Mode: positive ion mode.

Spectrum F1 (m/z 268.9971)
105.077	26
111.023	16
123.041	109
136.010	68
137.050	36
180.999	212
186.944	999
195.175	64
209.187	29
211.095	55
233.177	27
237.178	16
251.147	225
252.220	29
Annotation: Reads as salt cluster ion (C6H9O6Na4+). This scan alone may not settle the call. Retention 3.3 min.

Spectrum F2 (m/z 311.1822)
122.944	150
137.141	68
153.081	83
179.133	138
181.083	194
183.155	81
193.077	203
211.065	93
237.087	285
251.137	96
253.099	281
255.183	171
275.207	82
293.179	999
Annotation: Ion formula probably C15H28NaO5+. This scan alone may not settle the call. Some main peaks are unassigned, so the spectrum may be mixed. Retention 4.4 min.

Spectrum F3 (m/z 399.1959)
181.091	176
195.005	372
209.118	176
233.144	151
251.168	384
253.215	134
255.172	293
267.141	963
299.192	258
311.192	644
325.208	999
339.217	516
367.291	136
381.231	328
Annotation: Composition C18H32NaO8+; not identified further. This scan alone may not settle the call. Retention 4.4 min.

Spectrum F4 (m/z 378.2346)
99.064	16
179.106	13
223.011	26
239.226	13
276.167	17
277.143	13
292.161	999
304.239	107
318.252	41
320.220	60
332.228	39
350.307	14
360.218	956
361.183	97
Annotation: Ion formula probably C20H32N3O4+. This scan alone may not settle the call. Some main peaks are unassigned, so the spectrum may be mixed. Retention 6.5 min.

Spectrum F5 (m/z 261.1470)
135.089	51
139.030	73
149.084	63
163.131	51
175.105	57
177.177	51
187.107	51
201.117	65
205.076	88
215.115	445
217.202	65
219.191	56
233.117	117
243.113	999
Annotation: Composition C16H21O3+; not identified further. This scan alone may not settle the call. Some main peaks are unassigned, so the spectrum may be mixed. Retention 9.9 min.

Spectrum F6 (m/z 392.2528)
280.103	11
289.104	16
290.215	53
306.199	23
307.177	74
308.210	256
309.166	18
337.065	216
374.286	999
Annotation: Composition C21H34N3O4+; not identified further. This scan alone may not settle the call. Some main peaks are unassigned, so the spectrum may be mixed. Retention 12.1 min.

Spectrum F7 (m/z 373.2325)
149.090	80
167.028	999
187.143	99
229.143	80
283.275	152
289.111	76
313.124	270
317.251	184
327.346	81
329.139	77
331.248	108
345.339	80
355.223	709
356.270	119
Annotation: Ion formula probably C21H34NaO4+. Retention 15.0 min.

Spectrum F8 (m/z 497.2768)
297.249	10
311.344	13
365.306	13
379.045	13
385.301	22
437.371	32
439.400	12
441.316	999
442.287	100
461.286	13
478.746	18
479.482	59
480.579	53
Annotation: Composition C28H43NaO4P+; not identified further. This ion alone may not settle the call. Some main peaks are unassigned, so the spectrum may be mixed. Retention 17.3 min.

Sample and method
Organism: Homo sapiens
Acquired on: LTQ Orbitrap Velos
Preparation in this study: MPLEx chloroform/methanol extraction; lipid (organic) phase dried and analysed by LC-MS/MS in positive mode on an LTQ Orbitrap Velos.
Method: lipidomics, positive mode
Material: Calu-3 2B4 cells
Time: 18 hours
Treatment: mock infection
Data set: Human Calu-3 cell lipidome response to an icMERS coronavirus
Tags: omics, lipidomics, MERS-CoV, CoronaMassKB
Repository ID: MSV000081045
